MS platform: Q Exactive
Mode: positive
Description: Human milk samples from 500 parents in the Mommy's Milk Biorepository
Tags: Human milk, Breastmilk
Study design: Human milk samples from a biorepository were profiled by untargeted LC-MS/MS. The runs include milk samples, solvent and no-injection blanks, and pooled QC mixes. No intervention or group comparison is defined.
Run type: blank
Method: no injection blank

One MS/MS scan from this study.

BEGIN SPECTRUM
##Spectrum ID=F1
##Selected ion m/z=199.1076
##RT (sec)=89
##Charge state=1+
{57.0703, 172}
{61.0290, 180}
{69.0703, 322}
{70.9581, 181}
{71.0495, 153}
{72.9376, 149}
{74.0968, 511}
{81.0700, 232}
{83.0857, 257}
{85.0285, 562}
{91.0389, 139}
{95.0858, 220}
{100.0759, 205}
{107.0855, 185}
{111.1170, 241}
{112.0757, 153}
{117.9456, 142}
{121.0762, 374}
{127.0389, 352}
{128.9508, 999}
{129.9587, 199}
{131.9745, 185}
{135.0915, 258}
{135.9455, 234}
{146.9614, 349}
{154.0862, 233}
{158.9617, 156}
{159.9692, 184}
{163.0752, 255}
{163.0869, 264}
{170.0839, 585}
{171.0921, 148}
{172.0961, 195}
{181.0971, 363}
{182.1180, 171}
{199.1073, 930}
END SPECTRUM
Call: Best ion formula, uncertain: C9H15N2O3+. Confidence 0.51.
Fragment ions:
  199.1073 C9H15N2O3+ (precursor)
  181.0971 C9H13N2O2+ loss of H2O
  172.0961 C8H14NO3+ loss of HCN
  163.0869 C9H11N2O+ loss of 2 H2O
  154.0862 C8H12NO2+ loss of CH3NO
  135.0915 C8H11N2+ loss of CH2O2 + H2O
  127.0389 C6H7O3+ loss of C3H8N2
  121.0762 C7H9N2+ loss of C2H6O3
  112.0757 C6H10NO+ loss of C3H5NO2
  111.1170 C8H15+ loss of CN2O3
  107.0855 C8H11+ loss of CH4N2O3
  100.0759 C5H10NO+ loss of C4H5NO2
  95.0858 C7H11+ loss of C2H4N2O3
  91.0389 C3H7O3+ loss of C6H8N2
  85.0285 C4H5O2+ loss of C5H10N2O
  83.0857 C6H11+ loss of C3H4N2O3
  81.0700 C6H9+ loss of C3H6N2O3
  74.0968 C4H12N+ loss of C5H3NO3
  71.0495 C4H7O+ loss of C5H8N2O2
  69.0703 C5H9+ loss of C4H6N2O3
  61.0290 C2H5O2+ loss of C7H10N2O
  57.0703 C4H9+ loss of C5H6N2O3
